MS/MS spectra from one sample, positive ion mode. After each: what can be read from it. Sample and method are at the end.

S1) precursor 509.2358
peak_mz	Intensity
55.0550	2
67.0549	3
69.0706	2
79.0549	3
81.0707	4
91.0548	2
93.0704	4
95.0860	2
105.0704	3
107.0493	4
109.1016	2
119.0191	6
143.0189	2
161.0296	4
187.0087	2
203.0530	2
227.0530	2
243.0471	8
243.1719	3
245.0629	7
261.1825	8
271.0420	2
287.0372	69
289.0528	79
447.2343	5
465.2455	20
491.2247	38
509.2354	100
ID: Ion C24H38NaO10+, likely [M+Na]+ of C24H38O10; structure open. CE 27.5.

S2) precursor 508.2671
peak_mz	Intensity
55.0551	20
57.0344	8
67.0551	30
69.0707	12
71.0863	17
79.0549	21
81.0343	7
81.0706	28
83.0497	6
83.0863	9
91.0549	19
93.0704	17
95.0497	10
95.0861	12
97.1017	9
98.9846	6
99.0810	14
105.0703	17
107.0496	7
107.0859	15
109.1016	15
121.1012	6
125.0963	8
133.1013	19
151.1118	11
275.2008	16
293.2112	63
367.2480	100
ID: Low-mass fragments fit 133.1013 C10H13+, 109.1016 C8H13+, 107.0859 C8H11+, 105.0703 C8H9+, 93.0704 C7H9+, 91.0549 C7H7+, 81.0706 C6H9+, 79.0549 C6H7+. Ranked ion formulas (unconfirmed): C23H43NO9P+ (score 0.24, explains 81%). CE 27.5.

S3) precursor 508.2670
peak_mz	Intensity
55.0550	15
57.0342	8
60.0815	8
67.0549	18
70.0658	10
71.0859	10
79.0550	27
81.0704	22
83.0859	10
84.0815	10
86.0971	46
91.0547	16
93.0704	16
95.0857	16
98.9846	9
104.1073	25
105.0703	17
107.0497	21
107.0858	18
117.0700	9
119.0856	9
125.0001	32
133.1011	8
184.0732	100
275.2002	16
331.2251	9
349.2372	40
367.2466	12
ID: Low-mass fragments fit 107.0858 C8H11+, 107.0497 C7H7O+, 105.0703 C8H9+, 104.1073 C5H14NO+, 95.0857 C7H11+, 91.0547 C7H7+, 86.0971 C5H12N+, 81.0704 C6H9+. Ranked ion formulas (unconfirmed): C23H43NO9P+ (score 0.37, explains 83%). CE 27.5.

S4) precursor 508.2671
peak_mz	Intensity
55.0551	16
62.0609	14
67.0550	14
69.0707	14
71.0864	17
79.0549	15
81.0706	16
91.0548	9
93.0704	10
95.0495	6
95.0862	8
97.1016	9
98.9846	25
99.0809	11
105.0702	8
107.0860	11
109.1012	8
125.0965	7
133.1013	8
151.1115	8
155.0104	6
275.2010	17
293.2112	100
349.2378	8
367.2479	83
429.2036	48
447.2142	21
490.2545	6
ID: Low-mass fragments fit 133.1013 C10H13+, 107.0860 C8H11+, 99.0809 C6H11O+, 97.1016 C7H13+, 93.0704 C7H9+, 91.0548 C7H7+, 81.0706 C6H9+, 79.0549 C6H7+. Ranked ion formulas (unconfirmed): C23H43NO9P+ (score 0.81, explains 78%); C28H39NNaO6+ (score 0.16, explains 78%). If right, neutral C23H42NO9P, [M+H]+. CE 27.5.

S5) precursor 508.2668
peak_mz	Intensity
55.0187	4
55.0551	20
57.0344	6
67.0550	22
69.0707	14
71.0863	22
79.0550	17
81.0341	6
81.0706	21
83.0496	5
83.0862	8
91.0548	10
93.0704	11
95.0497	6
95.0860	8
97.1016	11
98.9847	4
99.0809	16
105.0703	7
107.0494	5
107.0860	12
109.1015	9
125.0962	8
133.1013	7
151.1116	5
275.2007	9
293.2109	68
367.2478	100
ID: Mass differences fit C2H8NO4P to 367.2478. Low-mass fragments fit 109.1015 C8H13+, 107.0860 C8H11+, 99.0809 C6H11O+, 97.1016 C7H13+, 93.0704 C7H9+, 91.0548 C7H7+, 81.0706 C6H9+, 79.0550 C6H7+. CE 27.5.

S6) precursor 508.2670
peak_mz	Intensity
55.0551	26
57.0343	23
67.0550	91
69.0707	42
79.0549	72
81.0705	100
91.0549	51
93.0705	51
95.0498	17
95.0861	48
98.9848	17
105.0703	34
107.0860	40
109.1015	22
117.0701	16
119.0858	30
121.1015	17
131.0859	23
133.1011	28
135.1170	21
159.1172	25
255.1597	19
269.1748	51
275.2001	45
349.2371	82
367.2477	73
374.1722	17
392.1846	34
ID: Low-mass fragments fit 119.0858 C9H11+, 107.0860 C8H11+, 105.0703 C8H9+, 95.0861 C7H11+, 93.0705 C7H9+, 91.0549 C7H7+, 81.0705 C6H9+, 79.0549 C6H7+. CE 27.5.

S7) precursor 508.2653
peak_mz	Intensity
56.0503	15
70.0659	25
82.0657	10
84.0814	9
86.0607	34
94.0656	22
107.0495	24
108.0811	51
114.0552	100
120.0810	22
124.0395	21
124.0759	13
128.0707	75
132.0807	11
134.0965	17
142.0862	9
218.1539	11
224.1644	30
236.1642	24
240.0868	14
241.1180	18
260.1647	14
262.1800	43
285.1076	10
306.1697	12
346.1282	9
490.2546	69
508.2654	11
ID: Tentative composition C25H38N3O8+. CE 27.5.

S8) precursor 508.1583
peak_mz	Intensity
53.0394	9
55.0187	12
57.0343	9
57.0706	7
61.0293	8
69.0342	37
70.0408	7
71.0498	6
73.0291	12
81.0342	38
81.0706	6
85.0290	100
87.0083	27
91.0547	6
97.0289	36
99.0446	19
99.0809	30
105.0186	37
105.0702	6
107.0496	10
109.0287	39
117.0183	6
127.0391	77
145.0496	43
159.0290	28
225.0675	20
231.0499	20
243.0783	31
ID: Low-mass fragments fit 159.0290 C6H7O5+, 127.0391 C6H7O3+, 109.0287 C6H5O2+, 105.0186 C3H5O4+, 99.0809 C6H11O+, 97.0289 C5H5O2+, 85.0290 C4H5O2+, 81.0342 C5H5O+. Ranked ion formulas (unconfirmed): C20H31NO12P+ (score 0.19, explains 85%). CE 27.5.

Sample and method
Study organism: Cucurbita moschata
MS platform: Q Exactive
Project: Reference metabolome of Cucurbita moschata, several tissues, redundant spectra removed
